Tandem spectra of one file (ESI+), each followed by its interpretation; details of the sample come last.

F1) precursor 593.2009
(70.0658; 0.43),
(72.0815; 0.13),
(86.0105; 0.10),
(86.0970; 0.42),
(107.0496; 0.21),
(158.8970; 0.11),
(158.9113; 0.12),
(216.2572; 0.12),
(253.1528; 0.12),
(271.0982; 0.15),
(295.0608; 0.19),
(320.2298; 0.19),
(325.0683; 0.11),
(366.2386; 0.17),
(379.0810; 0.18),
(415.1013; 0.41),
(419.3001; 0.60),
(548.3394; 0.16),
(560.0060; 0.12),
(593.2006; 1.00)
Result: Fragments with one fitting formula: 107.0496 C7H7O+, 86.0970 C5H12N+, 72.0815 C4H10N+, 70.0658 C4H8N+. Commonly read as 86.0970 (leucine or isoleucine immonium), 70.0658 (proline immonium), though other structures fit. No formula scored well. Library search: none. RT 9.0 min.

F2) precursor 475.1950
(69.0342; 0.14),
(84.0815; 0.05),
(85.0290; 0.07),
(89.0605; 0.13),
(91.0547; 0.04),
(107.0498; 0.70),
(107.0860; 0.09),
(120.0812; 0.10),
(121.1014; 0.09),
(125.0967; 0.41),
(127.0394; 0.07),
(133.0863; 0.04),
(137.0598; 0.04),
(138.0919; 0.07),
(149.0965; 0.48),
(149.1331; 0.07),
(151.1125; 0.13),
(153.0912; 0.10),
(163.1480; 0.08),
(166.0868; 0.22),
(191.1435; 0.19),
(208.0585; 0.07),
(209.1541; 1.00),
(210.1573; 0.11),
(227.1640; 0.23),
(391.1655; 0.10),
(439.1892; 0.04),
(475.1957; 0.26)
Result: Fragments with one fitting formula: 151.1125 C10H15O+, 149.1331 C11H17+, 149.0965 C10H13O+, 138.0919 C8H12NO+, 127.0394 C6H7O3+, 125.0967 C8H13O+, 121.1014 C9H13+, 120.0812 C8H10N+, 107.0860 C8H11+, 107.0498 C7H7O+, 89.0605 C4H9O2+, 85.0290 C4H5O2+, 69.0342 C4H5O+. No formula scored well. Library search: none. RT 8.9 min.

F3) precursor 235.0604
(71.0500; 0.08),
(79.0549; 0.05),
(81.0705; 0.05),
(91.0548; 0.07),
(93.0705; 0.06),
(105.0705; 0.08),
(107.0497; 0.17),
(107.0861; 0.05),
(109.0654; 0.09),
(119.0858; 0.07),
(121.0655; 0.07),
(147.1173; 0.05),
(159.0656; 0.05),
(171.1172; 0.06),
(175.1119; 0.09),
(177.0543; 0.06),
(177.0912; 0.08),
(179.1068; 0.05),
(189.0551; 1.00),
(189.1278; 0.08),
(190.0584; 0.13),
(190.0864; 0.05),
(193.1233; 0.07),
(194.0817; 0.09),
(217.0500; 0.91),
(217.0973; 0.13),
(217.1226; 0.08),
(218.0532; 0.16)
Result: Likely formula C12H10O5 ([M+H]+, ion C12H11O5+). Estimated probability 0.84. RT 8.9 min.
Peak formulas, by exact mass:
71.0500: C4H7O+
79.0549: C6H7+
91.0548: C7H7+
105.0705: C8H9+
107.0497: C7H7O+
119.0858: C9H11+
121.0655: C8H9O+
189.0551: C11H9O3+
217.0500: C12H9O4+

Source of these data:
Organism or sample type: Cyrtopodium glutiniferum
Acquired on: Q Exactive Plus
Study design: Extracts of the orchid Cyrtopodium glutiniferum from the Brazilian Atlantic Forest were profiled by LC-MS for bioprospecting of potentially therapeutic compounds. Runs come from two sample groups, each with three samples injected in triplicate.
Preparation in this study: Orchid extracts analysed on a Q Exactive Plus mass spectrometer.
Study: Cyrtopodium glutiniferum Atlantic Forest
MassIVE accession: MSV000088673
